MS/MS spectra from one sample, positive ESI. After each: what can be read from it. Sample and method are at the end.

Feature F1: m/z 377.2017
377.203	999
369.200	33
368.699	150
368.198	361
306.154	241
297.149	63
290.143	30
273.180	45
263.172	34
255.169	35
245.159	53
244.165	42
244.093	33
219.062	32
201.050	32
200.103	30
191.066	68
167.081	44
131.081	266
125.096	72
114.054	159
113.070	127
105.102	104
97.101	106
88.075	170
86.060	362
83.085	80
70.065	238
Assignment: Mass differences fit C5H8O4 to 245.159. By mass alone: 131.081 C5H11N2O2+, 114.054 C5H8NO2+, 113.070 C5H9N2O+, 105.102 C4H13N2O+, 97.101 C7H13+, 88.075 C4H10NO+, 86.060 C4H8NO+, 83.085 C6H11+, 70.065 C4H8N+. No formula scored well. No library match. tR 195 s.

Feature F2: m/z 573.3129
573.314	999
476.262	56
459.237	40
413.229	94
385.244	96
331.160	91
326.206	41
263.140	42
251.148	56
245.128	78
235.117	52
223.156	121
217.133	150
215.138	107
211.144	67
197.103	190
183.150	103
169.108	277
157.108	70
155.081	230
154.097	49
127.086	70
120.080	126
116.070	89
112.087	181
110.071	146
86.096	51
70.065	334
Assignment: [M+H]+ of C27H40N8O6; a weak lead is NC(N)=NCCCC(N)C(=O)NCC(=O)N1CCCC1C(=O)NC(Cc1ccccc1)C(=O)N1CCCC1C(=O)O or something close to it. Class: Polypeptides. tR 197 s.
Fragment ions: 70.065 = C4H8N+; 86.096 = C5H12N+; 110.071 = C5H8N3+; 112.087 = C5H10N3+; 116.070 = C5H10NO2+; 120.080 = C8H10N+; 127.086 = C6H11N2O+; 154.097 = C7H12N3O+; 155.081 = C7H11N2O2+; 157.108 = C6H13N4O+; 169.108 = C7H13N4O+; 183.150 = C10H19N2O+; 211.144 = C11H19N2O2+; 215.138 = C10H19N2O3+; 217.133 = C13H17N2O+; 223.156 = C11H19N4O+; 235.117 = C10H19O6+; 245.128 = C14H17N2O2+; 263.140 = C14H19N2O3+; 476.262 = C22H34N7O5+; 573.314 = C27H41N8O6+ (precursor)

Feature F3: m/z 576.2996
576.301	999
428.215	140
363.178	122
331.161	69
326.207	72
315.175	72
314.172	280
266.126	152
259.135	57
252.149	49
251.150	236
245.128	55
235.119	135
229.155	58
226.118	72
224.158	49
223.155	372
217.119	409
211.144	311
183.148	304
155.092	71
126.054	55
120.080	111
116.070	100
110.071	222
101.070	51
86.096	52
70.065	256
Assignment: Ion formula probably C23H42N7O10+. This spectrum alone may not be enough to confirm it. tR 185 s.
Fragment ions: 70.065 = C4H8N+; 86.096 = C5H12N+; 101.070 = C4H9N2O+; 110.071 = C5H8N3+; 116.070 = C5H10NO2+; 120.080 = C8H10N+; 126.054 = C6H8NO2+; 155.092 = C6H11N4O+; 183.148 = C10H19N2O+; 211.144 = C11H19N2O2+; 217.119 = C10H13N6+; 223.155 = C11H19N4O+; 226.118 = C10H16N3O3+; 229.155 = C11H21N2O3+; 235.119 = C11H15N4O2+; 245.128 = C14H17N2O2+; 251.150 = C12H19N4O2+; 252.149 = C16H18N3+; 326.207 = C16H28N3O4+; 576.301 = C23H42N7O10+ (precursor)

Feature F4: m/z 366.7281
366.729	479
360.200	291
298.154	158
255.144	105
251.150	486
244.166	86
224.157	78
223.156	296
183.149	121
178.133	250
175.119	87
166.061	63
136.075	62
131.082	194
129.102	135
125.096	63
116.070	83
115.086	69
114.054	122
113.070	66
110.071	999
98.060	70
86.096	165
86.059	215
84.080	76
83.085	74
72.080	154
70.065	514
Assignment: By mass alone: 125.096 C8H13O+, 116.070 C5H10NO2+, 115.086 C5H11N2O+, 114.054 C5H8NO2+, 113.070 C5H9N2O+, 86.096 C5H12N+, 86.059 C4H8NO+, 84.080 C5H10N+, 83.085 C6H11+, 72.080 C4H10N+, 70.065 C4H8N+. No formula scored well. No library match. tR 193 s.

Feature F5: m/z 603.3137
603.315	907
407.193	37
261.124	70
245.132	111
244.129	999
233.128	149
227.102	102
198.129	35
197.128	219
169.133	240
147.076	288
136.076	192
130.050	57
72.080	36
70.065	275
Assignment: Likely CC(C)C(N)C(=O)N1CCCC1C(=O)NC(Cc1ccc(O)cc1)C(=O)N1CCCC1C(=O)NC(CCC(N)=O)C(=O)O or a close isomer (C29H42N6O8, [M+H]+). Class: Polypeptides. tR 185 s.
Candidates for C29H42N6O8 [M+H]+, with the chance of each: CC(C)C(N)C(=O)N1CCCC1C(=O)NC(Cc1ccc(O)cc1)C(=O)N1CCCC1C(=O)NC(CCC(N)=O)C(=O)O, p=0.79; other, p=0.21
Fragment ions: 70.065 = C4H8N+; 130.050 = C5H8NO3+; 136.076 = C8H10NO+; 147.076 = C5H11N2O3+; 169.133 = C9H17N2O+; 197.128 = C10H17N2O2+; 233.128 = C13H17N2O2+; 244.129 = C10H18N3O4+; 603.315 = C29H43N6O8+ (precursor)

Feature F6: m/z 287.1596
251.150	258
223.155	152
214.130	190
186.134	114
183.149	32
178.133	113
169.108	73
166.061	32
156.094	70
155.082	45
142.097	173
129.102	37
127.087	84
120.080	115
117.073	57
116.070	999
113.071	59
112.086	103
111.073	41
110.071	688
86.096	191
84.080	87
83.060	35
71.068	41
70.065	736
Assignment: Likely formula C13H22N2O5 ([M+H]+, ion C13H23N2O5+). tR 197 s.
Fragment ions: 70.065 = C4H8N+; 84.080 = C5H10N+; 86.096 = C5H12N+; 113.071 = C5H9N2O+; 116.070 = C5H10NO2+; 120.080 = C8H10N+; 127.087 = C6H11N2O+

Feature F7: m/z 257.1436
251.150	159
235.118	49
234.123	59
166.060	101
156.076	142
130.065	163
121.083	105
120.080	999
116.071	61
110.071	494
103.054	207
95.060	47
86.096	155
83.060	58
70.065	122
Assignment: By mass alone: 120.080 C8H10N+, 86.096 C5H12N+, 83.060 C4H7N2+, 70.065 C4H8N+. No formula scored well. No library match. tR 189 s.

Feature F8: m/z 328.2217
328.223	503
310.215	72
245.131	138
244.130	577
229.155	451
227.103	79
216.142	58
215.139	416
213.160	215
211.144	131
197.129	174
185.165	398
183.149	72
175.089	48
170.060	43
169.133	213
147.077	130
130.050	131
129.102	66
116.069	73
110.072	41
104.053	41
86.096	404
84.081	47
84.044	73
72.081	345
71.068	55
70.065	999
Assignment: Likely formula C16H29N3O4 ([M+H]+, ion C16H30N3O4+). tR 179 s.
Candidates for C16H29N3O4 [M+H]+, with the chance of each: Ile-Pro-Val, CCC(C)C(N)C(=O)N1CCCC1C(=O)NC(C(=O)O)C(C)C, p=0.13; Leu-Pro-Val, CC(C)CC(N)C(=O)N1CCCC1C(=O)NC(C(=O)O)C(C)C, p=0.03; other, p=0.84
Fragment ions: 70.065 = C4H8N+; 72.081 = C4H10N+; 84.044 = C4H6NO+; 84.081 = C5H10N+; 86.096 = C5H12N+; 110.072 = C5H8N3+; 116.069 = C5H10NO2+; 129.102 = C6H13N2O+; 130.050 = C5H8NO3+; 147.077 = C5H11N2O3+; 169.133 = C9H17N2O+; 170.060 = C11H8NO+; 183.149 = C10H19N2O+; 185.165 = C10H21N2O+; 211.144 = C11H19N2O2+; 213.160 = C11H21N2O2+; 215.139 = C10H19N2O3+; 227.103 = C10H15N2O4+; 229.155 = C11H21N2O3+; 244.130 = C10H18N3O4+; 328.223 = C16H30N3O4+ (precursor)

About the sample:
Organism or sample type: Burkholderia
Mass spectrometer: impact
Sample metadata: medium: LB; extract: solid-phase extraction; time: 24 h; strain: Burkholderia cenocepacia C5424
Project: Burkholderia trimethoprim LB
Repository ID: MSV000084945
